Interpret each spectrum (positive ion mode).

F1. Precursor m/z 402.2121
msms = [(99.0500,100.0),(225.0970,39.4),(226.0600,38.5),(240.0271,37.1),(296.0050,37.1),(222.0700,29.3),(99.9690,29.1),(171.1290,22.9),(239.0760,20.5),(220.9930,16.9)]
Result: Likely siloxane background ion. This scan alone may not settle the call. Confidence 0.93. Observed at 29.5 min.

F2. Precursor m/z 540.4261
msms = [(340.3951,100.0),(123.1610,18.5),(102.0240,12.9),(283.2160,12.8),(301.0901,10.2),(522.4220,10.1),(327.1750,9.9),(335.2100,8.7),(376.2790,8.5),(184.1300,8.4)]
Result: Ion formula probably C31H58NO6+. Observed at 29.5 min.

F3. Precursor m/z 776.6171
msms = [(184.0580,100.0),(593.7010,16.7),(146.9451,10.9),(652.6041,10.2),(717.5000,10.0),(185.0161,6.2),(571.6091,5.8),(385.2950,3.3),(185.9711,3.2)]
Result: Ion formula probably C43H87NO8P+. This scan alone may not settle the call. Observed at 29.5 min.

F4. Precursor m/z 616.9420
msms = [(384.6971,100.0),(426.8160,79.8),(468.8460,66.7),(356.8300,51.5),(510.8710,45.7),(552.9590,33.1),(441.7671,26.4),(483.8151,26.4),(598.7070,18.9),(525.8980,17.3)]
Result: Likely inorganic or metal-containing ion. Confidence 0.65. Observed at 29.5 min.

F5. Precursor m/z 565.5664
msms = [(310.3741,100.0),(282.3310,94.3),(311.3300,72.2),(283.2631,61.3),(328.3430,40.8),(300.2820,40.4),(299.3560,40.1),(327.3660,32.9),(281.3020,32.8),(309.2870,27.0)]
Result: Ion formula C36H73N2O2+; adduct and structure open. This scan alone may not settle the call. Much of the strong signal is not assigned to this ion. Observed at 29.5 min.

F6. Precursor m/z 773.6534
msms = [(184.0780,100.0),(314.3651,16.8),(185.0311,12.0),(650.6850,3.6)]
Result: Ion formula C44H90N2O6P+; adduct and structure open. Much of the strong signal is not assigned to this ion. Observed at 29.5 min.

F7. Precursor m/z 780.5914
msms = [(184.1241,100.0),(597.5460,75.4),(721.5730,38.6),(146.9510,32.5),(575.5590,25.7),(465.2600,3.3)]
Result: Ion formula probably C45H83NO7P+. Observed at 29.5 min.
Peaks:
721.5730 C43H80NO5P+•
597.5460 C40H71NO2+•

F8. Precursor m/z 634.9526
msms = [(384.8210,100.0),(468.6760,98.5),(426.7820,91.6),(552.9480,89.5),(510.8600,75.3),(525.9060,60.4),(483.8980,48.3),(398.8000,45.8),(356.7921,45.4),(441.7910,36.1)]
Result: Likely inorganic or metal-containing ion. Confidence 0.65. Observed at 29.5 min.

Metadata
Sample origin: Homo sapiens
Instrument: Orbitrap Eclipse
Material: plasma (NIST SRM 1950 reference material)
Method: MS/MS in quadrupole linear ion trap
Project: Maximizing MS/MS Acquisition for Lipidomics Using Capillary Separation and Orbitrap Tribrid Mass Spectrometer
Keywords: lipidomics, nanoLC, tribrid instrument
